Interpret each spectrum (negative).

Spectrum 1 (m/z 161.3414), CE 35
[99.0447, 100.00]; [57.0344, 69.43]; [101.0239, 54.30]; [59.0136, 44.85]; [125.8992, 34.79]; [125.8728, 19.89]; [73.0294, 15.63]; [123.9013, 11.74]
Unknown. It comes off at 682 s.

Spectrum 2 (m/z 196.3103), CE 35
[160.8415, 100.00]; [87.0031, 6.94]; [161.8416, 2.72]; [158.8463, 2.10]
Reads as inorganic or metal-containing ion. This scan alone may not settle the call. It comes off at 678 s.

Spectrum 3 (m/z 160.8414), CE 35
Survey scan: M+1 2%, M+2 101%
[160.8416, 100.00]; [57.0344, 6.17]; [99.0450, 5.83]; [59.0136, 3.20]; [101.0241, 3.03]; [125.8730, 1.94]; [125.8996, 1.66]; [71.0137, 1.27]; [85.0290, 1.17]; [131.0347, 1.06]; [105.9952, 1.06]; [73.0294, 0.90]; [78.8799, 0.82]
Unknown. It comes off at 678 s.

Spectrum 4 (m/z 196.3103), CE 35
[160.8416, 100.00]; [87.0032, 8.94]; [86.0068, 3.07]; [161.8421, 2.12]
Reads as inorganic or metal-containing ion. This scan alone may not settle the call. It comes off at 682 s.

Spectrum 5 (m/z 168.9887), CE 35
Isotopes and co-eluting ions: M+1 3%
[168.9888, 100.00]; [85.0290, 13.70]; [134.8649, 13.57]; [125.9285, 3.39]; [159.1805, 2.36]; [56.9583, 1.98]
Reads as inorganic or metal-containing ion. This scan alone may not settle the call. It comes off at 680 s.

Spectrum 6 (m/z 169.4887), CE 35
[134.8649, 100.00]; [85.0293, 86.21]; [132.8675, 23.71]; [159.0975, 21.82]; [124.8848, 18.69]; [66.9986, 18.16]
Reads as inorganic or metal-containing ion. This scan alone may not settle the call. It comes off at 679 s.

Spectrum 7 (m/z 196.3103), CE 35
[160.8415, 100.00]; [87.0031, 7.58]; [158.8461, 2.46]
Reads as inorganic or metal-containing ion. This scan alone may not settle the call. It comes off at 681 s.

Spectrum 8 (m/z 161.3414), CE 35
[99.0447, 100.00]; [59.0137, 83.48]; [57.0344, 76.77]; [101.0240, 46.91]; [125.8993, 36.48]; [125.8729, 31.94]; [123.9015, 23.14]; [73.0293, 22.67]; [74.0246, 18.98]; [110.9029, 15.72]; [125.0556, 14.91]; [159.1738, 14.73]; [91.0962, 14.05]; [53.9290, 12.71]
Unknown. It comes off at 682 s.

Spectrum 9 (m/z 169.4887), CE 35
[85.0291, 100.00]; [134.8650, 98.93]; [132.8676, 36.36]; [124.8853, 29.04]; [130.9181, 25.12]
Reads as inorganic or metal-containing ion. It comes off at 682 s.

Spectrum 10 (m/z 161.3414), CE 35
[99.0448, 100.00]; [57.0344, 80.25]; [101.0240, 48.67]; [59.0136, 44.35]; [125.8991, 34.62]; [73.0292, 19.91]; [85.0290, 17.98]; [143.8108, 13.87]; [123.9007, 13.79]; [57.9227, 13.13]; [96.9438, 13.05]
No confident match or formula. It comes off at 680 s.

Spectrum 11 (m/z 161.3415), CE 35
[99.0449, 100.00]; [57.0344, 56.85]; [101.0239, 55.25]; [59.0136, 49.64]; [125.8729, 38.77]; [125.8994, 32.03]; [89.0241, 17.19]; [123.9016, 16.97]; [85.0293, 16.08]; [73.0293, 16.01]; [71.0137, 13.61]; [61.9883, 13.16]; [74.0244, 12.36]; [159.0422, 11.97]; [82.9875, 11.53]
Not annotated. It comes off at 677 s.

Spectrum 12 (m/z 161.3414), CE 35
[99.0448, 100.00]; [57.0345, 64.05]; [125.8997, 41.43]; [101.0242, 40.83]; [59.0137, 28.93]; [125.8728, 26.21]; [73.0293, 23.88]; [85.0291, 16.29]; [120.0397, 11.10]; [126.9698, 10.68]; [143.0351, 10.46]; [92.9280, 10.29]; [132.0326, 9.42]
Unknown. It comes off at 680 s.

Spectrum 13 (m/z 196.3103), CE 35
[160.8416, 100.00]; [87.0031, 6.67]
Reads as inorganic or metal-containing ion. It comes off at 680 s.

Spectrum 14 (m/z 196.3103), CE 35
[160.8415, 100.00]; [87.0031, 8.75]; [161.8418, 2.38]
Reads as inorganic or metal-containing ion. This scan alone may not settle the call. It comes off at 677 s.

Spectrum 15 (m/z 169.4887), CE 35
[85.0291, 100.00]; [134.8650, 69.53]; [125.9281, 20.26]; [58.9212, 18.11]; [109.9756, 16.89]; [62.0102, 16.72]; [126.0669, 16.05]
Reads as inorganic or metal-containing ion. This scan alone may not settle the call. It comes off at 681 s.

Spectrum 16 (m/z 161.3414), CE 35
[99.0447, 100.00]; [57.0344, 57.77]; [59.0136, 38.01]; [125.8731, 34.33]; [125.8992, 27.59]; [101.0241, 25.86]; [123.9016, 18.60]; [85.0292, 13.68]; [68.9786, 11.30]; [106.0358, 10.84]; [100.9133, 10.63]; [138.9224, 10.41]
Not annotated. It comes off at 677 s.

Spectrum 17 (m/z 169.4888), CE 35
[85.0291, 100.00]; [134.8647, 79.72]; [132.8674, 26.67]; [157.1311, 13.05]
Reads as inorganic or metal-containing ion. It comes off at 677 s.

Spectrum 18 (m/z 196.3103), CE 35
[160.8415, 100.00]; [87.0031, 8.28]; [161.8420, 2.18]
Reads as inorganic or metal-containing ion. This scan alone may not settle the call. It comes off at 679 s.

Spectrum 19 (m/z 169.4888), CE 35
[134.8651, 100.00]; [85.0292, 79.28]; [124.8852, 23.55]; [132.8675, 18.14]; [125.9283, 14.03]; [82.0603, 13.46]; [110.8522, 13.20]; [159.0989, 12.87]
Reads as inorganic or metal-containing ion. This scan alone may not settle the call. It comes off at 678 s.

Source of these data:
Instrument: Thermo Orbitrap Exploris 480
Run type: pooled QC
Run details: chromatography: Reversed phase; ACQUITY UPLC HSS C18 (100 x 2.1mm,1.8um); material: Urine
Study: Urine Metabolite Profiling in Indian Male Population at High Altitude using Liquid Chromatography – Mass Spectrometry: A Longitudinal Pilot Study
